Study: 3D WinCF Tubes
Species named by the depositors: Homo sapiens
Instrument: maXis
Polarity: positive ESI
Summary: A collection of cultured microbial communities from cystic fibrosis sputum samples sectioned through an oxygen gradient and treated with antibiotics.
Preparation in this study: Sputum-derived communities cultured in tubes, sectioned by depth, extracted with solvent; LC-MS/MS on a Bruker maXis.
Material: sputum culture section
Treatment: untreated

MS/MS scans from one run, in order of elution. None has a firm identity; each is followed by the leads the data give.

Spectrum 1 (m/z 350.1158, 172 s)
106.063 100
118.066 27 C8H8N+
114.037 24 C5H8NS+
174.053 24 C10H8NO2+
109.075 20 C6H9N2+
131.068 20
79.057 17
162.037 17 C9H8NS+
255.279 16
105.044 14 C6H5N2+
Result: [M+H]+ of C16H19N3O4S; probably Ampicillin, CC1(C)SC2C(NC(=O)C(N)c3ccccc3)C(=O)N2C1C(=O)O or a near isomer. Confidence 0.79.
Chance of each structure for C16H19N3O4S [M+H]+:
Ampicillin, CC1(C)SC2C(NC(=O)C(N)c3ccccc3)C(=O)N2C1C(=O)O: 0.79
CC1(C)SC(=O)C(NC(=O)C(N)c2ccccc2)=CNC1C(=O)O: 0.04
not listed: 0.17

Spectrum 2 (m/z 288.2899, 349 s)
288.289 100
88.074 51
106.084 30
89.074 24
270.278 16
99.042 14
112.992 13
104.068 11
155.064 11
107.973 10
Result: Composition C17H38NO2+; not identified further. Some main peaks are unassigned, so the spectrum may be mixed.

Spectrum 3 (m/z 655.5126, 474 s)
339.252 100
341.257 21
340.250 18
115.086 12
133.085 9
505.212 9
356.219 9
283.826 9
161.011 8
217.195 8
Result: Small ions: 115.086 C5H11N2O+. Formula: undetermined. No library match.

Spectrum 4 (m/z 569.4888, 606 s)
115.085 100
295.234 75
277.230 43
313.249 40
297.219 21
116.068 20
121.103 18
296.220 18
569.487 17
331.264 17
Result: Ion formula probably C33H65N2O5+.

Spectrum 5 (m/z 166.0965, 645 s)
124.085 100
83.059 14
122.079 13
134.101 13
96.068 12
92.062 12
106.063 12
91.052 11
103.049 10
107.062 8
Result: Precursor loses C2H2O to 124.085. Tentative formulas, best first: C8H12N3O+, score 0.13. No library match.

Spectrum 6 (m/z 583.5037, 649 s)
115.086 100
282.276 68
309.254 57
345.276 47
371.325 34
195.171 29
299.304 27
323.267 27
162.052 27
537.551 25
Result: Small ions: 115.086 C5H11N2O+. Tentative formulas, best first: C34H67N2O5+, score 0.23. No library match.

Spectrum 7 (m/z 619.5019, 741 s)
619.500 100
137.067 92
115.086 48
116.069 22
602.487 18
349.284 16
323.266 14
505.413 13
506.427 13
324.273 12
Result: Small ions: 116.069 C5H10NO2+, 115.086 C5H11N2O+. Formula: undetermined. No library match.
